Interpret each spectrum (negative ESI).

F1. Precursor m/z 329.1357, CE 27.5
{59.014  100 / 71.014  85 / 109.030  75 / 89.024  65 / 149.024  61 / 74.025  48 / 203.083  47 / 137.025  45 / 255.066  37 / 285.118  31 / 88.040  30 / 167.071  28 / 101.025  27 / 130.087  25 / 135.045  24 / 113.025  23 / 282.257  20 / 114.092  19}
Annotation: Tentative composition C14H21N2O7-. Estimated probability 0.79.
Peak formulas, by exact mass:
  m/z 59.014 C2H3O2-
  m/z 71.014 C3H3O2-
  m/z 74.025 C2H4NO2-
  m/z 88.040 C3H6NO2-
  m/z 89.024 C3H5O3-
  m/z 101.025 C4H5O3-
  m/z 109.030 C6H5O2-
  m/z 113.025 C5H5O3-
  m/z 114.092 C6H12NO-
  m/z 130.087 C6H12NO2-
  m/z 135.045 C8H7O2-
  m/z 137.025 C7H5O3-
  m/z 149.024 C8H5O3-
  m/z 167.071 C9H11O3-
  m/z 203.083 C11H11N2O2-

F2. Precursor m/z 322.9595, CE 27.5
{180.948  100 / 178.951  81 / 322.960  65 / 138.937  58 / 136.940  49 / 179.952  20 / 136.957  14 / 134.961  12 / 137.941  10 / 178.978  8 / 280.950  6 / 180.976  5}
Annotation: Reads as inorganic or metal-containing ion. Estimated probability 0.65.

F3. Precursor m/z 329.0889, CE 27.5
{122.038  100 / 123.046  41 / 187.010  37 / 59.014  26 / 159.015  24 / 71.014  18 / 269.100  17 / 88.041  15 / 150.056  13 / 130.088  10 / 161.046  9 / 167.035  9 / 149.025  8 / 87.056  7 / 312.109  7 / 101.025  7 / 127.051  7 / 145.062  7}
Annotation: Small ions: 161.046 C6H9O5-, 145.062 C5H9N2O3-, 127.051 C5H7N2O2-, 123.046 C7H7O2-, 101.025 C4H5O3-, 88.041 C3H6NO2-, 87.056 C3H7N2O-, 71.014 C3H3O2-, 59.014 C2H3O2-.

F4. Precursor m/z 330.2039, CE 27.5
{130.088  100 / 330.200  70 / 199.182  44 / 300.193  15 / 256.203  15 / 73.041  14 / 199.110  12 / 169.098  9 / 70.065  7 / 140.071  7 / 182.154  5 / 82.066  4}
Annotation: Precursor loses CH2O to 300.193, C2H2O3 to 256.203. Tentative formulas, best first: C15H28N3O5- (score 0.89, explains 74%). The first would be C15H29N3O5 as [M-H]-. Assuming C15H28N3O5-: assigned ions: 300.193 C14H26N3O4-, 256.203 C13H26N3O2-, 199.182 C11H23N2O-, 199.110 C9H15N2O3-, 169.098 C8H13N2O2-, 130.088 C6H12NO2-, 82.066 C5H8N-, 73.041 C2H5N2O-.

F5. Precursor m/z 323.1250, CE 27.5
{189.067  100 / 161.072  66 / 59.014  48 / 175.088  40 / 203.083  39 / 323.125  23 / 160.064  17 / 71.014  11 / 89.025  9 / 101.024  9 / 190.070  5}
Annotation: Likely Quinoxalinedione + 2Methyl +, Cc1cc2[nH]c(=O)c(=O)n(CC(O)C(O)C(O)CO)c2cc1C (C15H20N2O6, [M-H]-). Estimated probability 0.83.
Possible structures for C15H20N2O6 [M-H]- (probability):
  Quinoxalinedione + 2Methyl +, Cc1cc2[nH]c(=O)c(=O)n(CC(O)C(O)C(O)CO)c2cc1C 0.83
  other 0.17
Peak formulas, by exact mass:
  m/z 59.014 C2H3O2-
  m/z 71.014 C3H3O2-
  m/z 89.025 C3H5O3-
  m/z 101.024 C4H5O3-
  m/z 160.064 C9H8N2O-•
  m/z 161.072 C9H9N2O-
  m/z 175.088 C10H11N2O-
  m/z 189.067 C10H9N2O2-
  m/z 203.083 C11H11N2O2-
  m/z 323.125 precursor

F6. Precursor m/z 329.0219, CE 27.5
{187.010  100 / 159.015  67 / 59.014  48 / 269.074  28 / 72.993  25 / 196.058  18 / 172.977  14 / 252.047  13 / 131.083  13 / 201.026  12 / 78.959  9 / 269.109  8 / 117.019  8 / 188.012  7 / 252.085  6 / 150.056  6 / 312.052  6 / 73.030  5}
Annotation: Small ions: 117.019 C4H5O4-, 73.030 C3H5O2-, 72.993 C2HO3-, 59.014 C2H3O2-.

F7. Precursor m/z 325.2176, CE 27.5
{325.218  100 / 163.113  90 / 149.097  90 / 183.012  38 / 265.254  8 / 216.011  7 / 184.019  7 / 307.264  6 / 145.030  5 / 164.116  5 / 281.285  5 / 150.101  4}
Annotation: Small ions: 163.113 C11H15O-, 149.097 C10H13O-.

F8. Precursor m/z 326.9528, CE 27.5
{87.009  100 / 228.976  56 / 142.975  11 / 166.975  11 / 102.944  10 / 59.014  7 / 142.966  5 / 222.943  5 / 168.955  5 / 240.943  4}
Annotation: Precursor loses H3PO4 to 228.976. Small ions: 87.009 C3H3O3-, 59.014 C2H3O2-.

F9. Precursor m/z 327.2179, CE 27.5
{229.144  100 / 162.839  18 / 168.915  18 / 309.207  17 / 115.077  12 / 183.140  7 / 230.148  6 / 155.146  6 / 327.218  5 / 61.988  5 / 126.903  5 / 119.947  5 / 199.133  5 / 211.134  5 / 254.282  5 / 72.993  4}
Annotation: Tentative composition C18H31O5-. This spectrum alone may not be enough to confirm it. Estimated probability 0.64.
Peak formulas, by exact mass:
  m/z 72.993 C2HO3-
  m/z 115.077 C6H11O2-
  m/z 183.140 C11H19O2-
  m/z 211.134 C12H19O3-
  m/z 229.144 C12H21O4-
  m/z 309.207 C18H29O4-
  m/z 327.218 precursor

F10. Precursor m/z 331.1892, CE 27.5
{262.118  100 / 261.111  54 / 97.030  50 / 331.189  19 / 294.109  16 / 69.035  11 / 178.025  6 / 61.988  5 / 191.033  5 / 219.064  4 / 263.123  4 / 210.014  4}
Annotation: Small ions: 97.030 C5H5O2-, 69.035 C4H5O-.

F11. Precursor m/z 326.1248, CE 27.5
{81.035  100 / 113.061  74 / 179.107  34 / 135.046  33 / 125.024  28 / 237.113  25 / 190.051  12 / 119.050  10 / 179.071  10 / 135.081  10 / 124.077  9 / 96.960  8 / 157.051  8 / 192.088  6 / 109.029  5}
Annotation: Tentative composition C15H20NO7-. Estimated probability 0.75.
Possible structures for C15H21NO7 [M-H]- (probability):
  CCCC(OC(=O)OC1CC(=O)NC1=O)OC(=O)C1CCCC1 0.11
  other 0.89
Peak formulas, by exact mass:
  m/z 81.035 C5H5O-
  m/z 109.029 C6H5O2-
  m/z 113.061 C6H9O2-
  m/z 119.050 C8H7O-
  m/z 124.077 C7H10NO-
  m/z 125.024 C6H5O3-
  m/z 135.046 C8H7O2-
  m/z 157.051 C7H9O4-
  m/z 179.071 C10H11O3-
  m/z 179.107 C11H15O2-
  m/z 190.051 C10H8NO3-
  m/z 192.088 C7H14NO5-
  m/z 237.113 C13H17O4-

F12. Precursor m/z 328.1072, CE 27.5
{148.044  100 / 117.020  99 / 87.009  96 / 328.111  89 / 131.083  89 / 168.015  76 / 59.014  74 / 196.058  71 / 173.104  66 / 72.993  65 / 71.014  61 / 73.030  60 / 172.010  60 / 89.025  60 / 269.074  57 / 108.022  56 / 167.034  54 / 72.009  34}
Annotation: Precursor loses C6H12O6 to 148.044. Small ions: 131.083 C5H11N2O2-, 117.020 C4H5O4-, 89.025 C3H5O3-, 87.009 C3H3O3-, 73.030 C3H5O2-, 72.993 C2HO3-, 72.009 C2H2NO2-, 71.014 C3H3O2-, 59.014 C2H3O2-. Possible markers: 89.025 (lactate). Tentative formulas, best first: C11H22NO8S- (score 0.17, explains 67%).

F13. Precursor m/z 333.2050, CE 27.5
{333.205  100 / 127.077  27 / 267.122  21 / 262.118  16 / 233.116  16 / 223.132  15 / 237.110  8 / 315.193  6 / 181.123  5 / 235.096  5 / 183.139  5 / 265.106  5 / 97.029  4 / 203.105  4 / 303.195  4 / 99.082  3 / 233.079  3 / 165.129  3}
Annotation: Precursor loses CH2O to 303.195. Small ions: 165.129 C11H17O-, 127.077 C7H11O2-, 99.082 C6H11O-, 97.029 C5H5O2-.

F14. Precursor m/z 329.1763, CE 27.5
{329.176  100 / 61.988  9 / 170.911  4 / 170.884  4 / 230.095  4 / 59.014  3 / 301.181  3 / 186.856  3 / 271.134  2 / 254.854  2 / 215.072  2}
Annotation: Tentative composition C20H25O4-.

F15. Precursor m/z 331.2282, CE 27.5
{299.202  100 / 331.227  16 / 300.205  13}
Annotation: C21H31O3-; most likely C21H32O3 as [M-H]-. No structure assigned. Estimated probability 0.88.
Peak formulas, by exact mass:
  m/z 299.202 C20H27O2-
  m/z 331.227 precursor
